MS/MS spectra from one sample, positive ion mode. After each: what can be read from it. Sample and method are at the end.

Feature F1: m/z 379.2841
{57.0704, 272} [C4H9+]|{67.0546, 400} [C5H7+]|{69.0702, 285} [C5H9+]|{71.0859, 231} [C5H11+]|{79.0544, 206} [C6H7+]|{81.0700, 470} [C6H9+]|{85.1012, 232} [C6H13+]|{89.0597, 375}|{91.0542, 293} [C7H7+]|{93.0699, 376} [C7H9+]
{95.0856, 465} [C7H11+]|{105.0700, 386} [C8H9+]|{107.0856, 323} [C8H11+]|{109.1013, 239} [C8H13+]|{117.0699, 202} [C9H9+]|{119.0857, 427} [C9H11+]|{121.1014, 498} [C9H13+]|{131.0858, 320} [C10H11+]|{133.1015, 417} [C10H13+]|{135.1170, 235} [C10H15+]
{145.1013, 210} [C11H13+]|{147.1170, 256} [C11H15+]|{157.1013, 200} [C12H13+]|{161.1324, 217} [C12H17+]|{171.1169, 328} [C13H15+]|{175.1483, 258} [C13H19+]|{185.1327, 300} [C14H17+ (C9H22O4 lost)]|{189.1641, 274} [C14H21+ (C9H18O4 lost)]|{199.1484, 188} [C15H19+ (C8H20O4 lost)]|{203.1797, 512} [C15H23+ (C8H16O4 lost)]
{245.2261, 255} [C18H29+ (C5H10O4 lost)]|{269.2260, 689} [C20H29+ (C3H10O4 lost)]|{270.2294, 205}|{287.2364, 999} [C20H31O+ (C3H8O3 lost)]|{288.2399, 227}|{379.2841, 431} [C23H39O4+ precursor]
Result: Likely formula C23H38O4 ([M+H]+, ion C23H39O4+). Class: Glycerolipids. (p = 0.98). RT 334 s.

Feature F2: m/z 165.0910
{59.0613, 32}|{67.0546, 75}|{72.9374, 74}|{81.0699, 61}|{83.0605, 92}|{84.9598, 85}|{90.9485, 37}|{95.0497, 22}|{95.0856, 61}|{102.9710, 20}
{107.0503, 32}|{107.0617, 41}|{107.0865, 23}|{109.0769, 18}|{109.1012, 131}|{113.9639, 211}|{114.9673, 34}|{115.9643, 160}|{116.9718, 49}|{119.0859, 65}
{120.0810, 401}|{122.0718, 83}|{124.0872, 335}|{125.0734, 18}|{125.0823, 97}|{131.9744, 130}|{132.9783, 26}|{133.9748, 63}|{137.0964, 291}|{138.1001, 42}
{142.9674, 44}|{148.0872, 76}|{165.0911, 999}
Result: Losses from the precursor: CO to 137.0964, CH2O2 to 119.0859. Fragments with one fitting formula: 120.0810 C8H10N+, 119.0859 C9H11+, 109.1012 C8H13+, 107.0865 C8H11+, 107.0503 C7H7O+, 95.0856 C7H11+, 81.0699 C6H9+, 67.0546 C5H7+, 59.0613 C2H7N2+. Commonly read as 120.0810 (phenylalanine immonium), though other structures fit. Formula: undetermined. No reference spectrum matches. RT 333 s.

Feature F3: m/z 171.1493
{55.0548, 96} [C4H7+ (C5H12N2O lost)]|{67.0546, 186} [C5H7+ (C4H12N2O lost)]|{69.0707, 73} [C5H9+ (C4H10N2O lost)]|{72.0446, 575} [C3H6NO+ (C6H13N lost)]|{81.0707, 54} [C6H9+ (C3H10N2O lost)]|{83.0856, 203} [C6H11+ (C3H8N2O lost)]|{86.0974, 50} [C5H12N+ (C4H7NO lost)]|{89.0710, 860} [C3H9N2O+ (C6H10 lost)]|{90.0751, 46}|{109.1014, 270} [C8H13+ (CH6N2O lost)]
{131.0874, 72}|{149.9407, 81}|{171.1492, 999} [C9H19N2O+ precursor]
Result: [M+H]+ of C9H18N2O; best candidate, uncertain: 3-Cyclohexyl-1,1-dimethylurea, CN(C)C(=O)NC1CCCCC1. (p = 0.62). RT 324 s.
Candidates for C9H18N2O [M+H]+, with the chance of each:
- 3-Cyclohexyl-1,1-dimethylurea, CN(C)C(=O)NC1CCCCC1, p=0.62
- not listed, p=0.38

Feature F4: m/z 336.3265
{55.0547, 262} [C4H7+]|{57.0704, 339} [C4H9+]|{67.0546, 448} [C5H7+]|{69.0702, 566} [C5H9+]|{71.0859, 250} [C5H11+]|{79.0544, 141} [C6H7+]|{81.0700, 916} [C6H9+]|{83.0856, 595} [C6H11+]|{85.1013, 210} [C6H13+]|{89.0598, 182}
{93.0699, 239} [C7H9+]|{95.0855, 999} [C7H11+]|{97.0650, 106} [C6H9O+]|{97.1012, 494} [C7H13+]|{100.0758, 138} [C5H10NO+]|{105.0700, 117} [C8H9+]|{107.0855, 238} [C8H11+]|{109.1013, 661} [C8H13+]|{111.0806, 113} [C7H11O+]|{111.1169, 213} [C8H15+]
{114.0916, 130} [C6H12NO+]|{119.0857, 170} [C9H11+]|{121.1013, 339} [C9H13+]|{123.1169, 340} [C9H15+]|{133.1015, 204} [C10H13+]|{135.1170, 274} [C10H15+]|{137.1327, 126} [C10H17+ (C12H25NO lost)]|{147.1169, 163} [C11H15+ (C11H27NO lost)]|{149.1326, 137} [C11H17+ (C11H25NO lost)]|{151.0984, 120}
{161.1325, 173} [C12H17+ (C10H25NO lost)]|{175.1482, 120} [C13H19+ (C9H23NO lost)]|{301.2883, 283} [C22H37+ (H2O + NH3 lost)]|{319.2994, 461} [C22H39O+ (NH3 lost)]|{320.3026, 148}|{336.3259, 205} [C22H42NO+ precursor]
Result: A weak lead: FA 22:2 amide, C22H41NO, [M+H]+. (p = 0.61). RT 335 s.

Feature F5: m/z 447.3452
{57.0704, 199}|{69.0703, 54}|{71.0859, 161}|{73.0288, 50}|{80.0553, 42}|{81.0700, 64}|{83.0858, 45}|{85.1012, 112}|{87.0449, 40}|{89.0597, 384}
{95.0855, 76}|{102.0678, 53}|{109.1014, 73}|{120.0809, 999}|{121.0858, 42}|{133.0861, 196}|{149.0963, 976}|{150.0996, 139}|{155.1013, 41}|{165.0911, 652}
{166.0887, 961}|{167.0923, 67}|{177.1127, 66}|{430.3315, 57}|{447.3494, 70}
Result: Fragments with one fitting formula: 120.0809 C8H10N+, 109.1014 C8H13+, 95.0855 C7H11+, 89.0597 C4H9O2+, 85.1012 C6H13+, 81.0700 C6H9+, 71.0859 C5H11+, 69.0703 C5H9+, 57.0704 C4H9+. Commonly read as 120.0809 (phenylalanine immonium), 89.0597 (polyethylene glycol unit), though other structures fit. Formula: undetermined. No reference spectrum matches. RT 329 s.

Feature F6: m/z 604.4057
{57.0703, 143} [C4H9+]|{59.0495, 46} [C3H7O+]|{71.0858, 245} [C5H11+]|{85.1013, 175} [C6H13+]|{87.0441, 530} [C4H7O2+]|{89.0597, 191} [C4H9O2+]|{103.0390, 999} [C4H7O3+]|{104.0423, 51}|{121.0649, 137} [C8H9O+]|{131.0705, 182} [C6H11O3+]
{133.0862, 134} [C6H13O3+]|{135.0807, 58} [C9H11O+]|{147.0672, 105}|{147.0823, 67}|{165.0910, 116} [C10H13O2+]|{175.0966, 120} [C8H15O4+]|{209.1175, 41} [C12H17O3+]|{235.1211, 46}|{247.2055, 128} [C17H27O+]|{291.2311, 151} [C19H31O2+]
{292.2344, 47}|{447.3472, 61} [C28H47O4+ (C3H11NO6 lost)]
Result: Tentatively CCCCCCCCCc1ccc(OCCOCCOCCOCCOCCOCCOCCOCC(=O)O)cc1 or a related isomer (C31H54O10, [M+NH4]+). (p = 0.52). RT 326 s.
Candidates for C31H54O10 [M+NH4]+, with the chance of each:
- CCCCCCCCCc1ccc(OCCOCCOCCOCCOCCOCCOCCOCC(=O)O)cc1, p=0.39
- CCC(C)CCC(CC)c1ccc(OCCOCCOCCOCCOCCOCCOCCOCC(=O)O)cc1, p=0.05
- CCCCCCC(C)(C)c1ccc(OCCOCCOCCOCCOCCOCCOCCOCC(=O)O)cc1 (in silico), p=0.03
- not listed, p=0.53

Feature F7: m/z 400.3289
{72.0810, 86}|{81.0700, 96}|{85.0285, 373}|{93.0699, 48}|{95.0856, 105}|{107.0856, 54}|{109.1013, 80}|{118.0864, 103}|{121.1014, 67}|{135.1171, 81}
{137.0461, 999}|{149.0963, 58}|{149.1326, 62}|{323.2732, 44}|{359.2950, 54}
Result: Tentative composition C27H43O2+. What was isolated is the M+1 isotope of that ion. RT 327 s.

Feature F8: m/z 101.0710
{56.0500, 44} [C3H6N+ (CH3NO lost)]|{56.9653, 60}|{59.0609, 999} [C2H7N2+ (C2H2O lost)]|{60.0448, 165} [C2H6NO+ (C2H3N lost)]|{101.0711, 73} [C4H9N2O+ precursor]
Result: Likely formula C4H8N2O ([M+H]+, ion C4H9N2O+). (p = 0.79). RT 337 s.
Candidates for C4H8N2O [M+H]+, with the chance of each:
- N-(1-aminoethenyl)acetamide, C=C(N)NC(C)=O, p=0.19
- N-(methyliminomethyl)acetamide, CN=CNC(C)=O, p=0.07
- not listed, p=0.74

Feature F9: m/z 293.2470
{55.0547, 55} [C4H7+]|{57.0704, 62} [C4H9+]|{67.0546, 554} [C5H7+]|{69.0702, 126} [C5H9+]|{71.0859, 46} [C5H11+]|{79.0544, 80} [C6H7+]|{81.0700, 879} [C6H9+]|{82.0733, 58}|{83.0856, 122} [C6H11+]|{93.0699, 127} [C7H9+]
{95.0855, 999} [C7H11+ (C12H22O2 lost)]|{96.0889, 81}|{97.1012, 78} [C7H13+ (C12H20O2 lost)]|{107.0856, 126} [C8H11+ (C11H22O2 lost)]|{109.1013, 475} [C8H13+ (C11H20O2 lost)]|{119.0856, 55} [C9H11+ (C10H22O2 lost)]|{121.1014, 134} [C9H13+ (C10H20O2 lost)]|{123.1170, 262} [C9H15+ (C10H18O2 lost)]|{131.0857, 70} [C10H11+ (C9H22O2 lost)]|{133.1014, 64} [C10H13+ (C9H20O2 lost)]
{135.1170, 117} [C10H15+ (C9H18O2 lost)]|{137.1328, 138} [C10H17+ (C9H16O2 lost)]|{145.1016, 53} [C11H13+ (C8H20O2 lost)]|{147.1171, 62} [C11H15+ (C8H18O2 lost)]|{149.1326, 105} [C11H17+ (C8H16O2 lost)]|{151.1482, 69} [C11H19+ (C8H14O2 lost)]|{159.1168, 69} [C12H15+ (C7H18O2 lost)]|{161.1327, 62} [C12H17+ (C7H16O2 lost)]|{163.1117, 46} [C11H15O+ (C8H18O lost)]|{163.1483, 60} [C12H19+ (C7H14O2 lost)]
{173.1326, 104}|{177.1276, 47} [C12H17O+ (C7H16O lost)]|{187.1484, 56}|{243.2104, 83} [C18H27+ (CH6O2 lost)]|{261.2207, 74} [C18H29O+ (CH4O lost)]|{293.2469, 116} [C19H33O2+ precursor]
Result: A weak lead: FA 18:3 methyl ester, C19H32O2, [M+H]+. (p = 0.59). RT 334 s.

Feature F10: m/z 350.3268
{57.0704, 374} [C4H9+]|{67.0546, 93} [C5H7+]|{69.0702, 51} [C5H9+]|{71.0858, 344} [C5H11+]|{81.0700, 168} [C6H9+]|{83.0857, 53} [C6H11+]|{85.1013, 237} [C6H13+]|{89.0597, 855}|{93.0700, 41} [C7H9+]|{95.0855, 212} [C7H11+]
{97.1011, 56} [C7H13+]|{107.0705, 64} [C4H11O3+]|{107.0855, 45} [C8H11+]|{109.1013, 126} [C8H13+]|{121.1013, 47} [C9H13+]|{123.1170, 71} [C9H15+]|{133.0861, 156}|{135.1169, 46} [C10H15+]|{151.0966, 999} [C6H15O4+ (C13H29N lost)]|{152.1003, 68}
{264.2683, 147} [C18H34N+ (CH10O4 lost)]|{333.3018, 50} [C19H41O4+ (NH3 lost)]|{335.2944, 147}
Result: Tentatively 2-[2-(2-tridecoxyethoxy)ethoxy]ethanol, CCCCCCCCCCCCCOCCOCCOCCO or a related isomer (C19H40O4, [M+NH4]+). (p = 0.55). RT 336 s.
Candidates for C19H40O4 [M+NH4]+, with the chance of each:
- 2-[2-(2-tridecoxyethoxy)ethoxy]ethanol, CCCCCCCCCCCCCOCCOCCOCCO, p=0.55
- 2-[2-[2-(11-methyldodecoxy)ethoxy]ethoxy]ethanol, CC(C)CCCCCCCCCCOCCOCCOCCO, p=0.07
- not listed, p=0.38

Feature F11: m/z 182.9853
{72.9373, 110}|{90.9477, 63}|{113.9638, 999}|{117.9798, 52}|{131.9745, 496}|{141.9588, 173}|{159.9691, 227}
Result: Reads as inorganic or metal-containing ion. (p = 0.80). RT 331 s.

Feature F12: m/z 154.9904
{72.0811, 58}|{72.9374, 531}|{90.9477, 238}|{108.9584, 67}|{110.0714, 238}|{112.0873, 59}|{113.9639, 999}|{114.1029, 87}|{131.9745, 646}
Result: Probably not a sample metabolite as such: iron adduct ion, FeC4H7N2O+. (p = 0.95). RT 333 s.

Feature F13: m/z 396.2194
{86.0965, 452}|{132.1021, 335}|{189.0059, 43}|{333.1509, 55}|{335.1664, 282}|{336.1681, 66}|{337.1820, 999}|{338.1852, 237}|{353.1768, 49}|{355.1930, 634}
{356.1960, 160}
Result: Candidate ion formulas, none certain: C21H34NO4S+ (score 0.58, explains 76%); C24H30NO4+ (score 0.40, explains 77%). The first would be C21H33NO4S as [M+H]+. Assuming C21H34NO4S+: assigned ions: 355.1930 C19H31O4S+, 353.1768 C19H29O4S+, 337.1820 C19H29O3S+, 335.1664 C19H27O3S+, 333.1509 C19H25O3S+, 132.1021 C6H14NO2+, 86.0965 C5H12N+. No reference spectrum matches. RT 328 s.

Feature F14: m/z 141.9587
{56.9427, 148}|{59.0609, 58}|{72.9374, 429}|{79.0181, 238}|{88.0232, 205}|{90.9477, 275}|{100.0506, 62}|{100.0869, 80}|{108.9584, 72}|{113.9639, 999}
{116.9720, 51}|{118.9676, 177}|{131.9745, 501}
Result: Reads as inorganic or metal-containing ion. (p = 0.80). RT 335 s.

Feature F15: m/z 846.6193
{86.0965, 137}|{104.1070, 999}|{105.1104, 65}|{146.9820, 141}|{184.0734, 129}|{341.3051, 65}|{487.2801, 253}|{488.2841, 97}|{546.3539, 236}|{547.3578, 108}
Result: Fragments with one fitting formula: 104.1070 C5H14NO+, 86.0965 C5H12N+. Commonly read as 104.1070 (choline), though other structures fit. Formula: undetermined. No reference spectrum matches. RT 330 s.

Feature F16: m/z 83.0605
{56.0500, 999} [C3H6N+ (HCN lost)]|{57.0533, 43}|{83.0605, 443} [C4H7N2+ precursor]
Result: Likely formula C4H6N2 ([M+H]+, ion C4H7N2+). (p = 0.83). RT 333 s.
Candidates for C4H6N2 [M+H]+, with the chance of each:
- Fomepizole, Cc1cn[nH]c1, p=0.15
- 4-methylimidazole, Cc1cnc[nH]1, p=0.08
- 1-Methylimidazole, Cn1ccnc1, p=0.08
- 2-Methylimidazole, Cc1ncc[nH]1, p=0.04
- not listed, p=0.65

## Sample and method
Sample origin: Mus musculus
MS platform: Q-Exactive
Preparation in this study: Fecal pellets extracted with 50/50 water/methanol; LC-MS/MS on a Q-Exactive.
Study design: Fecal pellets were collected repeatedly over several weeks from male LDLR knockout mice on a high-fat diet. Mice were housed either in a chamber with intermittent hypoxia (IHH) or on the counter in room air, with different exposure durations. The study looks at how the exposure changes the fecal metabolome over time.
Setting: In chamber
Treatment: intermittent hypoxia (IHH)
Latitude and longitude as deposited: 32.84 N, 117.26 W
Extract: 50/50 water/methanol
Material: feces
Medium: high-fat diet
Genotype: LDLR knockout
Cage: 6
Dose: 6 weeks
Time: collection 5
Project: Mouse Fecal Metabolites
